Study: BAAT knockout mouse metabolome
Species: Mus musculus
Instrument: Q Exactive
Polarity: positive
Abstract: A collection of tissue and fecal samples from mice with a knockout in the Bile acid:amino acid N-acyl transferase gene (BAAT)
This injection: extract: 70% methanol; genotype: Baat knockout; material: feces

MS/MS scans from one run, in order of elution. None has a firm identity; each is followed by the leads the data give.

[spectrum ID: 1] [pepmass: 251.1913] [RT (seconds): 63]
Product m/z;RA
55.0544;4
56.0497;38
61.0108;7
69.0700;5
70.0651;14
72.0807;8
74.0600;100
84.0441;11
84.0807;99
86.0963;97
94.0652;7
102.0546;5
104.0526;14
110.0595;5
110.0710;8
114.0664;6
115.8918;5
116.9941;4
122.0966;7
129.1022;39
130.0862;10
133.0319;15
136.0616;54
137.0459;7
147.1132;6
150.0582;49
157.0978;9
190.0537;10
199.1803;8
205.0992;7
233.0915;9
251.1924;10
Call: Small ions: 86.0963 C5H12N+, 74.0600 C3H8NO+, 72.0807 C4H10N+.

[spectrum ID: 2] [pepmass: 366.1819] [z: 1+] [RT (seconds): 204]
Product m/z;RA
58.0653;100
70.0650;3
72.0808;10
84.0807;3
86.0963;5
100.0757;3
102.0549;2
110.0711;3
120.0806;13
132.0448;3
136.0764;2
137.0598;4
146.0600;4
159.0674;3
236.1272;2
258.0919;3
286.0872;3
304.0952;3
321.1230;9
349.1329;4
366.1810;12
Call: Small ions: 120.0806 C8H10N+, 72.0808 C4H10N+, 58.0653 C3H8N+. Formula candidates: C21H24N3O3+ 0.13.

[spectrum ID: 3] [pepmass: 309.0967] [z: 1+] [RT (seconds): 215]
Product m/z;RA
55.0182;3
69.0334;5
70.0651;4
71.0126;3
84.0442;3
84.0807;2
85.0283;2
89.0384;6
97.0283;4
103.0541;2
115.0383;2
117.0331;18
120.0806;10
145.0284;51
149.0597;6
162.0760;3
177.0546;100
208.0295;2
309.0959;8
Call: Neutral losses: C5H8O4 to 177.0546. Small ions: 120.0806 C8H10N+, 89.0384 C7H5+, 69.0334 C4H5O+.

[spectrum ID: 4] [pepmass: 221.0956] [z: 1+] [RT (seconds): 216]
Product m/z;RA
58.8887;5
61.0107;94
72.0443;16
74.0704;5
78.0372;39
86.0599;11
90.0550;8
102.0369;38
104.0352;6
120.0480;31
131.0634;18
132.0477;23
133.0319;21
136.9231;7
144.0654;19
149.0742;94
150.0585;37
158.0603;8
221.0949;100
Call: Assigned ions: 149.0742 C5H13N2OS+, 102.0369 C4H8NS+, 78.0372 C2H8NS+, 61.0107 C2H5S+. Tentative composition C8H17N2O3S+.
Ranked candidates for C8H16N2O3S [M+H]+: 29% Alanyl-methionine, CSCCC(NC(=O)C(C)N)C(=O)O; 4% 2-(3-aminopropanoylamino)-4-methylsulfanylbutanoic acid, CSCCC(NC(=O)CCN)C(=O)O; 67% not listed
